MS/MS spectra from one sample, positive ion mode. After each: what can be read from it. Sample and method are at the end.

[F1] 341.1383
> 95.0862 (2)
> 107.0499 (3)
> 121.0652 (4)
> 123.1172 (3)
> 141.0182 (2)
> 147.0442 (7) = C9H7O2+
> 165.0185 (77) = C8H5O4+
> 179.0350 (3)
> 183.0290 (100) = C8H7O5+
> 191.0339 (4)
> 221.0805 (4) = C12H13O4+
> 270.2777 (9)
> 282.2794 (4)
> 285.0436 (4)
> 285.0757 (90) = C16H13O5+ (C4H8 lost)
> 300.2898 (29)
> 320.8071 (2)
> 341.1384 (53) = precursor
ID: [M+H]+ of C20H20O5; probably 6-Prenylnaringenin, CC(C)=CCc1c(O)cc2c(c1O)C(=O)CC(c1ccc(O)cc1)O2 or a near isomer. Estimated probability 0.88. RT = 5.5 min.
Ranked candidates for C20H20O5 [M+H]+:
- 8-Prenylnaringenin, CC(C)=CCc1c(O)cc(O)c2c1OC(c1ccc(O)cc1)CC2=O (30%)
- 6-Prenylnaringenin, CC(C)=CCc1c(O)cc2c(c1O)C(=O)CC(c1ccc(O)cc1)O2 (21%)
- other (49%)

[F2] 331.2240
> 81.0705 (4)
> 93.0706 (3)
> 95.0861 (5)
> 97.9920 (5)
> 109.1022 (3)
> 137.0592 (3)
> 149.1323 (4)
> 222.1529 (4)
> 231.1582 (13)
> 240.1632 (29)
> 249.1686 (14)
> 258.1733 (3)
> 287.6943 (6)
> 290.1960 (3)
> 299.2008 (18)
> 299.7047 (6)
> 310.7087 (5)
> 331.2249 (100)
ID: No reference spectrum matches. No confident formula. Fragments with one fitting formula: 95.0861 C7H11+, 93.0706 C7H9+, 81.0705 C6H9+. RT = 6.7 min

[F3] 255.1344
> 84.0814 (100) = C5H10N+
> 86.0971 (34) = C5H12N+
> 110.0717 (25)
> 123.0556 (27) = C6H7N2O+
> 126.0553 (32) = C6H8NO2+
> 128.0709 (12) = C6H10NO2+
> 130.0865 (38) = C6H12NO2+
> 143.0191 (31)
> 156.0773 (11)
> 161.0296 (8)
> 162.0551 (25) = C9H8NO2+ (C3H11NO2 lost)
> 177.0245 (8)
> 182.0298 (15)
> 192.1017 (31) = C11H14NO2+ (CH5NO2 lost)
> 194.1178 (11) = C11H16NO2+ (CH3NO2 lost)
> 200.0404 (39)
> 214.0555 (11)
> 255.1348 (79) = precursor
ID: Tentative composition C12H19N2O4+. This scan alone may not settle the call. Estimated probability 0.76. RT = 0.3 min

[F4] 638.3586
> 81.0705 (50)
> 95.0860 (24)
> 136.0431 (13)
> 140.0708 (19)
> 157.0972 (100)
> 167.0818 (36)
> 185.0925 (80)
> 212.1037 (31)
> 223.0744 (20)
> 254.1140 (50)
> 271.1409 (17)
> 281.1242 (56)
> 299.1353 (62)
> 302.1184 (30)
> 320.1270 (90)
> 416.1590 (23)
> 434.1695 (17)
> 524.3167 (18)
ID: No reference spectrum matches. No confident formula. Fragments with one fitting formula: 167.0818 C8H11N2O2+, 157.0972 C7H13N2O2+, 140.0708 C7H10NO2+, 95.0860 C7H11+, 81.0705 C6H9+. RT = 5.1 min

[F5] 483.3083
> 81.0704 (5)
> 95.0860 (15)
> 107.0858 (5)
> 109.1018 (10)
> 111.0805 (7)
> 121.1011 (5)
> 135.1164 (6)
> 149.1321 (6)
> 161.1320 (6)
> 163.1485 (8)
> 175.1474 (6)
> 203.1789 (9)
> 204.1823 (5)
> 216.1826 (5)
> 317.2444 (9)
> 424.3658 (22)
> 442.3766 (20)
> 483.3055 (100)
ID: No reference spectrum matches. No confident formula. Fragments with one fitting formula: 163.1485 C12H19+, 111.0805 C7H11O+, 109.1018 C8H13+, 107.0858 C8H11+, 95.0860 C7H11+, 81.0704 C6H9+. RT = 6.7 min

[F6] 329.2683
> 81.0706 (34) = C6H9+
> 93.0705 (13) = C7H9+
> 95.0861 (40) = C7H11+
> 104.1076 (10)
> 107.0859 (12) = C8H11+
> 109.1016 (22) = C8H13+
> 121.1016 (19)
> 123.1173 (18) = C9H15+
> 135.1170 (13)
> 184.0737 (19)
> 240.0996 (41)
> 243.2109 (11) = C18H27+ (CH10O4 lost)
> 256.0034 (19)
> 261.2218 (35) = C18H29O+ (CH8O3 lost)
> 279.2320 (100) = C18H31O2+ (CH6O2 lost)
> 288.1427 (11)
> 297.2427 (19) = C18H33O3+ (CH4O lost)
> 312.0301 (11)
ID: Likely formula C19H36O4 ([M+H]+, ion C19H37O4+). Estimated probability 0.85. RT = 6.2 min

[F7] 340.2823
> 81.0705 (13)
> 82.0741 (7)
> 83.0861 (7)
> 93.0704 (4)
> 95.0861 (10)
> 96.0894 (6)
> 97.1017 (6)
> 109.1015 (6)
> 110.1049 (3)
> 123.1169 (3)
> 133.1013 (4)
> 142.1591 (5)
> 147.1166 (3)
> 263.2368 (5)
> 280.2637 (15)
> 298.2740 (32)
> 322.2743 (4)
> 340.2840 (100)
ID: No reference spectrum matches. Ranked ion formulas (unconfirmed): C18H39NNaO3+ (score 0.09, explains 79%). Fragments with one fitting formula: 142.1591 C9H20N+, 133.1013 C10H13+, 123.1169 C9H15+, 109.1015 C8H13+, 97.1017 C7H13+, 95.0861 C7H11+, 93.0704 C7H9+, 83.0861 C6H11+, 81.0705 C6H9+. RT = 7.0 min

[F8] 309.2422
> 79.0548 (24) = C6H7+
> 81.0706 (35) = C6H9+
> 93.0704 (38) = C7H9+
> 95.0861 (27) = C7H11+
> 97.1017 (26) = C7H13+
> 99.0809 (44) = C6H11O+
> 107.0860 (35) = C8H11+
> 109.1015 (34) = C8H13+
> 121.1014 (26)
> 125.0962 (37) = C8H13O+
> 135.1169 (26)
> 147.1169 (20) = C11H15+
> 149.1327 (19) = C11H17+
> 151.1121 (35) = C10H15O+
> 161.1326 (23) = C12H17+
> 175.1485 (18) = C13H19+
> 203.1278 (24)
> 277.2162 (100) = C18H29O2+ (CH4O lost)
ID: Probably FA 18:3;O methyl ester, C19H32O3, as [M+H]+. Estimated probability 0.73. RT = 6.4 min

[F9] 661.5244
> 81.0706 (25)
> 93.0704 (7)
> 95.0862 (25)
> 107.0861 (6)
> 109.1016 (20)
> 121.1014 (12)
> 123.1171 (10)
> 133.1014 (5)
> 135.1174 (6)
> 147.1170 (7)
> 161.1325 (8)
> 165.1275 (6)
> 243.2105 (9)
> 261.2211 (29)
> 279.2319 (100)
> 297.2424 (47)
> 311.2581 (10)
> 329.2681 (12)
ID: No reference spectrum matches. Ranked ion formulas (unconfirmed): C37H73O9+ (score 0.88, explains 95%). Top candidate: [M+H]+ of C37H72O9. Assuming C37H73O9+: main product ions: 311.2581 C19H35O3+, 297.2424 C18H33O3+, 279.2319 C18H31O2+, 261.2211 C18H29O+, 243.2105 C18H27+, 165.1275 C11H17O+, 161.1325 C12H17+, 147.1170 C11H15+, 133.1014 C10H13+, 123.1171 C9H15+, 109.1016 C8H13+, 107.0861 C8H11+, 95.0862 C7H11+, 93.0704 C7H9+, 81.0706 C6H9+. RT = 6.2 min

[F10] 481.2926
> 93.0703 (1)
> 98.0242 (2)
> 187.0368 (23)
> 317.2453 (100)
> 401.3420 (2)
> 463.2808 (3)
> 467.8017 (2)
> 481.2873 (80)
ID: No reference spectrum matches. No confident formula. RT = 6.4 min

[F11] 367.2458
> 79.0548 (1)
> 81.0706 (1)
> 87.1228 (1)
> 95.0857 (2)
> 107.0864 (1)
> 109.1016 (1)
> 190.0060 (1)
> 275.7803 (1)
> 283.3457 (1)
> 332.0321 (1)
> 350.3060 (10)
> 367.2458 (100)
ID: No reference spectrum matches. No confident formula. Fragments with one fitting formula: 109.1016 C8H13+, 95.0857 C7H11+, 81.0706 C6H9+, 79.0548 C6H7+. RT = 5.2 min

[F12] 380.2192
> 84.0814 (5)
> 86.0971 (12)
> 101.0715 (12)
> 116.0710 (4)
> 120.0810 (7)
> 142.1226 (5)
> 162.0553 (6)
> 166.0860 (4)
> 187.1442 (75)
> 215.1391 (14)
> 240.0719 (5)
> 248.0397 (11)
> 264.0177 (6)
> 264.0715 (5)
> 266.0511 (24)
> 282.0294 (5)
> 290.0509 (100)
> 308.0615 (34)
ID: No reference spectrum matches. No confident formula. Fragments with one fitting formula: 120.0810 C8H10N+, 101.0715 C4H9N2O+, 86.0971 C5H12N+, 84.0814 C5H10N+. RT = 0.3 min

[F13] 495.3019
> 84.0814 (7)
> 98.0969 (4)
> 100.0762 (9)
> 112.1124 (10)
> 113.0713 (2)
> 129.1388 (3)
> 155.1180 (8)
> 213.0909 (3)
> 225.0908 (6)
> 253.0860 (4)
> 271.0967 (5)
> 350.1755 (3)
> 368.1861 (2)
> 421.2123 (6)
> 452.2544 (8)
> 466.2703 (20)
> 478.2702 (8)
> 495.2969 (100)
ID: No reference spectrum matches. No confident formula. Fragments with one fitting formula: 155.1180 C8H15N2O+, 129.1388 C7H17N2+, 113.0713 C5H9N2O+, 112.1124 C7H14N+, 100.0762 C5H10NO+, 98.0969 C6H12N+, 84.0814 C5H10N+. RT = 0.3 min

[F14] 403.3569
> 83.0862 (1)
> 85.1018 (1)
> 111.0442 (2)
> 123.0443 (100) = C7H7O2+
> 137.0598 (4) = C8H9O2+
> 138.0633 (3)
> 321.2101 (8)
> 339.2202 (14)
> 357.2318 (1)
> 362.2356 (2)
> 403.3575 (20) = precursor
ID: Tentative composition C27H47O2+. This ion alone may not settle the call. Estimated probability 0.85. RT = 7.8 min

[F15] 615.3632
> 131.0860 (1)
> 144.1843 (1)
> 146.0599 (3)
> 162.0550 (63) = C9H8NO2+
> 190.0499 (31) = C10H8NO3+
> 208.0606 (100) = C10H10NO4+
> 213.1629 (2)
> 245.1515 (2)
> 307.8511 (1)
> 316.9701 (1)
> 319.2434 (2)
> 337.2529 (2)
> 355.2635 (37) = C24H35O2+
> 459.5168 (1)
ID: Tentative composition C34H51N2O8+. Estimated probability 0.65. RT = 5.7 min

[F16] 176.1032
> 84.0814 (10) = C5H10N+ (CH4N2O3 lost)
> 84.9603 (9)
> 87.0447 (20) = C4H7O2+ (C2H7N3O lost)
> 88.0399 (5) = C3H6NO2+ (C3H8N2O lost)
> 98.0606 (22) = C5H8NO+ (CH6N2O2 lost)
> 112.0761 (10)
> 113.0714 (48) = C5H9N2O+ (CH5NO2 lost)
> 114.0552 (11) = C5H8NO2+ (CH6N2O lost)
> 115.0870 (18) = C5H11N2O+ (CH3NO2 lost)
> 116.0709 (29) = C5H10NO2+ from *CCCC(N)C(=O)O
> 130.0865 (43)
> 134.0448 (6)
> 140.0708 (12)
> 142.0198 (8)
> 144.0303 (5)
> 153.0254 (7)
> 158.0814 (7)
> 159.0765 (100) = C6H11N2O3+ (NH3 lost)
ID: [M+H]+ of C6H13N3O3, probably Citrulline, NC(=O)NCCCC(N)C(=O)O. Estimated probability 0.84. RT = 0.4 min.
Ranked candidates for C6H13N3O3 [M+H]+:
- Citrulline, NC(=O)NCCCC(N)C(=O)O (84%)
- other (16%)

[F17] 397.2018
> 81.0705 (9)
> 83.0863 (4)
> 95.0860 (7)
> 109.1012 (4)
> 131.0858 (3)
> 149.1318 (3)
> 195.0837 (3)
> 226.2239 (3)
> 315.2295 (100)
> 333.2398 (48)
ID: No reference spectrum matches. No confident formula. Fragments with one fitting formula: 95.0860 C7H11+, 81.0705 C6H9+. RT = 6.9 min

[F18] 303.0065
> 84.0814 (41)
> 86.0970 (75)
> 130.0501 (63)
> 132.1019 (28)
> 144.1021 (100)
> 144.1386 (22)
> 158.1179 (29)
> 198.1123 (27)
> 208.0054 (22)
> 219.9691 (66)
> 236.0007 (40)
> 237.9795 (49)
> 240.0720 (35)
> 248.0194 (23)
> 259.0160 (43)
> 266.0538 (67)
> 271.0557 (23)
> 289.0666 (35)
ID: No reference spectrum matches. No confident formula. Fragments with one fitting formula: 86.0970 C5H12N+, 84.0814 C5H10N+. RT = 0.4 min

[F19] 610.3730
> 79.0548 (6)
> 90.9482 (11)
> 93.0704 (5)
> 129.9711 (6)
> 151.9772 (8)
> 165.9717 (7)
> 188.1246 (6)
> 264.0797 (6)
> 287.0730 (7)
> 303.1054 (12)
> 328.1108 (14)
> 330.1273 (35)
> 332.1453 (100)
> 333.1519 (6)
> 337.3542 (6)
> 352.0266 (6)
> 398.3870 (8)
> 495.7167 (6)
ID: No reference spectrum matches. No confident formula. Fragments with one fitting formula: 93.0704 C7H9+, 79.0548 C6H7+. RT = 7.2 min

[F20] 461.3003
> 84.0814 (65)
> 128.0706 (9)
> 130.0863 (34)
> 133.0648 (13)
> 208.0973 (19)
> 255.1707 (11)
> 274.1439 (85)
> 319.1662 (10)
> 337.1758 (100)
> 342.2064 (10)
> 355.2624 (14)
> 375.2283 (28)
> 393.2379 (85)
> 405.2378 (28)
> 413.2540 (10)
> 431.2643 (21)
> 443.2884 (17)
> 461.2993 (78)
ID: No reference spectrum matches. No confident formula. Losses from the precursor: C4H8 to 405.2378, C5H8 to 393.2379. Fragments with one fitting formula: 130.0863 C6H12NO2+, 128.0706 C6H10NO2+, 84.0814 C5H10N+. RT = 4.8 min

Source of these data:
Organism or sample type: Mus musculus
Mass spectrometer: Q Exactive
Material: feces
Health: healthy
Extract: methanol-water (4:1)
Treatment: iron-supplemented diet (0.6% Fe)
Method: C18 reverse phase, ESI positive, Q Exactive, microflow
Time: day 0
Title: 09182020 Mouse diet study microflow
